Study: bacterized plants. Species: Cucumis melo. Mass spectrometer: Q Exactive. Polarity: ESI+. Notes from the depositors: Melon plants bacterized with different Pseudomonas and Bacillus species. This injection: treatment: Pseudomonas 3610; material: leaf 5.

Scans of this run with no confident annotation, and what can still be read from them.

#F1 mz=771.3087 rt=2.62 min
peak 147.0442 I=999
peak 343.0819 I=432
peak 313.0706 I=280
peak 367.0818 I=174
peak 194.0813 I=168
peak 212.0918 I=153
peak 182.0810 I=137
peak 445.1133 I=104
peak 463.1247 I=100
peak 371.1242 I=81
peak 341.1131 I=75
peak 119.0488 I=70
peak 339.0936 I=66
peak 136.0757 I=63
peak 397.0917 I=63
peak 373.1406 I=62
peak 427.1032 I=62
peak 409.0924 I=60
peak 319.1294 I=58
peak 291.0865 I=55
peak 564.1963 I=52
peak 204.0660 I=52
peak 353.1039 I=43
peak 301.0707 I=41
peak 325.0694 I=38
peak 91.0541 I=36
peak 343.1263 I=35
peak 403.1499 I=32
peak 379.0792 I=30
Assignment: Low-mass fragments fit 136.0757 C8H10NO+, 119.0488 C8H7O+.

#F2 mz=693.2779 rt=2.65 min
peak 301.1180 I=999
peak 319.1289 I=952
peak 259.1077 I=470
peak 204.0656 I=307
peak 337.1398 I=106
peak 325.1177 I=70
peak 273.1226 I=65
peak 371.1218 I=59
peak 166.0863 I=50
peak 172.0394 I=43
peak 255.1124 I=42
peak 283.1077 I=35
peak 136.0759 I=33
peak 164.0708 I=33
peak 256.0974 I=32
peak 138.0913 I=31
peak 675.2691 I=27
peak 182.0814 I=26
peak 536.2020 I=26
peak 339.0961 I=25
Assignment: C35H41N4O11+; most likely C35H40N4O11 as [M+H]+. No structure assigned. Confidence 0.71.

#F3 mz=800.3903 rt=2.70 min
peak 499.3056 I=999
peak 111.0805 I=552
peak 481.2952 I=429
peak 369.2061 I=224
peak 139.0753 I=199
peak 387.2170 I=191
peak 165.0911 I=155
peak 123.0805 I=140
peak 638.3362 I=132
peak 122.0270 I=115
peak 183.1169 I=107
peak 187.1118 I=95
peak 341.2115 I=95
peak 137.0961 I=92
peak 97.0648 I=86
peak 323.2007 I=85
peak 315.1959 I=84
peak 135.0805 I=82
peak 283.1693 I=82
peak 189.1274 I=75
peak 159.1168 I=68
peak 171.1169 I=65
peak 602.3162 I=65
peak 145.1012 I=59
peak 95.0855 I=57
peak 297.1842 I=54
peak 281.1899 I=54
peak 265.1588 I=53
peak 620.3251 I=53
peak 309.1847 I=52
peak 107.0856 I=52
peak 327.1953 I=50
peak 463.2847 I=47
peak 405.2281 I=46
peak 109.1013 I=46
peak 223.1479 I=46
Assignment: C39H62NO14S+; most likely C39H61NO14S as [M+H]+. No structure assigned. Likely class: Steroids and steroid derivatives. Confidence 0.76.
Structure candidates for C39H61NO14S [M+H]+, most likely first: CC1(C)C(=O)C(OC2OC(CO)C(O)C(O)C2O)CC2C1=CCC1C2(C)C(=O)CC2(C)C(C(C)(O)C(=O)CC(SCC(N)C(=O)O)C(C)(C)O)C(O)CC12C (in silico), p=0.14 | none of these, p=0.86

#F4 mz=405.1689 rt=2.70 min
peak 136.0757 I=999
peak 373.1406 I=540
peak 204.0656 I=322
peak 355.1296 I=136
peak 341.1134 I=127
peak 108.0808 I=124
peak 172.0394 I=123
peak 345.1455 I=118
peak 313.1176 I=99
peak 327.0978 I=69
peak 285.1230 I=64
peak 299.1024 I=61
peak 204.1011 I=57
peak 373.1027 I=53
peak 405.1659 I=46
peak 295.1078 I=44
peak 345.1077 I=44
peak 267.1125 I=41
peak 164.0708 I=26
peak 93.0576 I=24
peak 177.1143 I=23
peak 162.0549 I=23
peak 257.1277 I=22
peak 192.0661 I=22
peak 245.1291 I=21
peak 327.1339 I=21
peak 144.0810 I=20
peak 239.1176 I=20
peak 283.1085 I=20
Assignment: Low-mass fragments fit 136.0757 C8H10NO+, 108.0808 C7H10N+.

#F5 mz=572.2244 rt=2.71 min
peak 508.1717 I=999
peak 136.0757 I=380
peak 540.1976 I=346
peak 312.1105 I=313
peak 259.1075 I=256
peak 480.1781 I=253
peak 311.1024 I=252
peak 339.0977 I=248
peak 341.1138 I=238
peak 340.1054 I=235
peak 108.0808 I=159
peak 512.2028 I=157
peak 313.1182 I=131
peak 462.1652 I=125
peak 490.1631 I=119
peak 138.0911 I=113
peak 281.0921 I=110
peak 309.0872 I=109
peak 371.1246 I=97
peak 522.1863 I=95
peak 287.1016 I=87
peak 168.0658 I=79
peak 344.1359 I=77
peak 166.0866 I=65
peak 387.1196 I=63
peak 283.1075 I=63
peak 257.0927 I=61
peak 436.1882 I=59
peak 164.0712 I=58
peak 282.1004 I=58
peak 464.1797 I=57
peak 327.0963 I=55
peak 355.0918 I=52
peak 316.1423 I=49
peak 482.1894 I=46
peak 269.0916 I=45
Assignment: Tentative formulas, best first: C28H34N3O10+, score 0.28. Losses from the precursor: CH4O to 540.1976, C2H4O2 to 512.2028. Low-mass fragments fit 168.0658 C8H10NO3+, 166.0866 C9H12NO2+, 138.0911 C8H12NO+, 136.0757 C8H10NO+, 108.0808 C7H10N+.

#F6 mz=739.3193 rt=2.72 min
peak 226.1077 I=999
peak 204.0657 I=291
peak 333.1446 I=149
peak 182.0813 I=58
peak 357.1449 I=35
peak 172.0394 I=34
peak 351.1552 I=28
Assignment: Tentative formulas, best first: C37H47N4O12+, score 0.15.

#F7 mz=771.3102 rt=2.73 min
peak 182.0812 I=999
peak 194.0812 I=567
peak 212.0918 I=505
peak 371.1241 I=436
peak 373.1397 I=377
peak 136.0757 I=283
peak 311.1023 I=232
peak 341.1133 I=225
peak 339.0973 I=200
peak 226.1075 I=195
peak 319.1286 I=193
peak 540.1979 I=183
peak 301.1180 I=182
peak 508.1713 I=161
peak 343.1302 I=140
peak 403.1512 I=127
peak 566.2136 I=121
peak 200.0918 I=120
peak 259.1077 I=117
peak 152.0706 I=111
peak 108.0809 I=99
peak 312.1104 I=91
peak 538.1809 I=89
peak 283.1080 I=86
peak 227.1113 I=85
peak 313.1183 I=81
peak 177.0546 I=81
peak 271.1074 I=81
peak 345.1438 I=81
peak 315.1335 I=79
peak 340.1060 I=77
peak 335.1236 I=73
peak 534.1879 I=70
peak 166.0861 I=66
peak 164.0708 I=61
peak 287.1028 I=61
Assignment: Low-mass fragments fit 152.0706 C8H10NO2+, 136.0757 C8H10NO+, 108.0809 C7H10N+.

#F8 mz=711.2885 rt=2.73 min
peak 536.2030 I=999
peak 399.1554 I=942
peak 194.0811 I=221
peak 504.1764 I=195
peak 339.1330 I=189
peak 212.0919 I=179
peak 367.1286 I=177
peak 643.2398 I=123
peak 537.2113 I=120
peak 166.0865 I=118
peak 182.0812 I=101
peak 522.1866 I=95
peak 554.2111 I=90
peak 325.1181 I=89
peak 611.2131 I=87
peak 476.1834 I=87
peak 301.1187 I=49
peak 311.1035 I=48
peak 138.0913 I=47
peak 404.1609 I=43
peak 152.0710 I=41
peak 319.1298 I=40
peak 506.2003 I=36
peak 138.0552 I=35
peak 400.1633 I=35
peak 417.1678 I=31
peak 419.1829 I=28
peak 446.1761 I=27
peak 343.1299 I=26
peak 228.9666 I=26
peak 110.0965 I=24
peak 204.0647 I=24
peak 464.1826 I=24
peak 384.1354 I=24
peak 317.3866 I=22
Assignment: Ion formula probably C35H43N4O12+. This ion alone may not settle the call. Confidence 0.69.
